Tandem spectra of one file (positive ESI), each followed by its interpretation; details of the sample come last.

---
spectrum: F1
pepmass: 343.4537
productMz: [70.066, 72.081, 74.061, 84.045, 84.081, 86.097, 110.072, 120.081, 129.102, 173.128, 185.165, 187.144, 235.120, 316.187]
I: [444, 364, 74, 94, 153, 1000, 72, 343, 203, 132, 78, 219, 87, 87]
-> Low-mass fragments fit 129.102 C6H13N2O+, 120.081 C8H10N+, 110.072 C5H8N3+, 86.097 C5H12N+, 84.081 C5H10N+, 84.045 C4H6NO+, 74.061 C3H8NO+, 72.081 C4H10N+, 70.066 C4H8N+. RT 9.7 min.

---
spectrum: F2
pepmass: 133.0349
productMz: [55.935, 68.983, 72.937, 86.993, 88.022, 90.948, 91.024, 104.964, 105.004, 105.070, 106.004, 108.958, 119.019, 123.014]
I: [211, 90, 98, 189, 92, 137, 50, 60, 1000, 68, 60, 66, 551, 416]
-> Probably not a sample metabolite as such: magnesium adduct ion, MgC3H9O4+. Estimated probability 0.97. RT 9.7 min.

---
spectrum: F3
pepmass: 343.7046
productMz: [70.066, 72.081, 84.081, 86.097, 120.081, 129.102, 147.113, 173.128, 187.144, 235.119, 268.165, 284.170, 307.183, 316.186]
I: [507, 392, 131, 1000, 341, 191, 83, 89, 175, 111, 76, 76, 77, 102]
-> Low-mass fragments fit 129.102 C6H13N2O+, 120.081 C8H10N+, 86.097 C5H12N+, 84.081 C5H10N+, 72.081 C4H10N+, 70.066 C4H8N+. RT 9.8 min.

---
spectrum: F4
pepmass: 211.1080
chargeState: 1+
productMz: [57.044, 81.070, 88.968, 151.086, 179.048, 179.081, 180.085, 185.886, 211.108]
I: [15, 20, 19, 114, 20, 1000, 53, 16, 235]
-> Likely formula C10H14N2O3 ([M+H]+, ion C10H15N2O3+). Estimated probability 0.78. RT 9.8 min.
Assigned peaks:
  151.086 C8H11N2O+
  179.081 C9H11N2O2+
  211.108 C10H15N2O3+ precursor

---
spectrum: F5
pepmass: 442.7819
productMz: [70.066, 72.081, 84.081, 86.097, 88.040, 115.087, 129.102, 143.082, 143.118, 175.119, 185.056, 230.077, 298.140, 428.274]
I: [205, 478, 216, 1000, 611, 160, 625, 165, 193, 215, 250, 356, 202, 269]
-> Low-mass fragments fit 143.118 C7H15N2O+, 143.082 C6H11N2O2+, 129.102 C6H13N2O+, 115.087 C5H11N2O+, 88.040 C3H6NO2+, 86.097 C5H12N+, 84.081 C5H10N+, 72.081 C4H10N+, 70.066 C4H8N+. RT 10.0 min.

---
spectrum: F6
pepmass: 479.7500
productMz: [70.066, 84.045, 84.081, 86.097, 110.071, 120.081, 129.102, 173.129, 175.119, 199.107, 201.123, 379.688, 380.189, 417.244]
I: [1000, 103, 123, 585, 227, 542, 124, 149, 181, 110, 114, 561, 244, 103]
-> Low-mass fragments fit 173.129 C8H17N2O2+, 120.081 C8H10N+, 110.071 C5H8N3+, 86.097 C5H12N+, 84.081 C5H10N+, 84.045 C4H6NO+, 70.066 C4H8N+. RT 10.0 min.

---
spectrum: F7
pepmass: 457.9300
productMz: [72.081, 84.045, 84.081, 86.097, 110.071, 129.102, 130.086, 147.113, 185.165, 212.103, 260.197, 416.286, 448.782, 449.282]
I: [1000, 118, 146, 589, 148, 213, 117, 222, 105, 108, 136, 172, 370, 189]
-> Low-mass fragments fit 147.113 C6H15N2O2+, 130.086 C6H12NO2+, 129.102 C6H13N2O+, 110.071 C5H8N3+, 86.097 C5H12N+, 84.081 C5H10N+, 84.045 C4H6NO+, 72.081 C4H10N+. RT 10.0 min.

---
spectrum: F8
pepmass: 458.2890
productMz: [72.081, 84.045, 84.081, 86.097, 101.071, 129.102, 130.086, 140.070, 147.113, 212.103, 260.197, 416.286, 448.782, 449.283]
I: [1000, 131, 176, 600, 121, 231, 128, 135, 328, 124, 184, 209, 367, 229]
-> Low-mass fragments fit 147.113 C6H15N2O2+, 130.086 C6H12NO2+, 129.102 C6H13N2O+, 101.071 C4H9N2O+, 86.097 C5H12N+, 84.081 C5H10N+, 84.045 C4H6NO+, 72.081 C4H10N+. RT 10.0 min.

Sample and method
Sample origin: Pavona decussata
Acquired on: ThermoTM Q-ExactiveTM mass spectrometer
Preparation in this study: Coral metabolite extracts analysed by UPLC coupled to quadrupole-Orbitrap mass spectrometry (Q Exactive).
Material: coral
Dataset: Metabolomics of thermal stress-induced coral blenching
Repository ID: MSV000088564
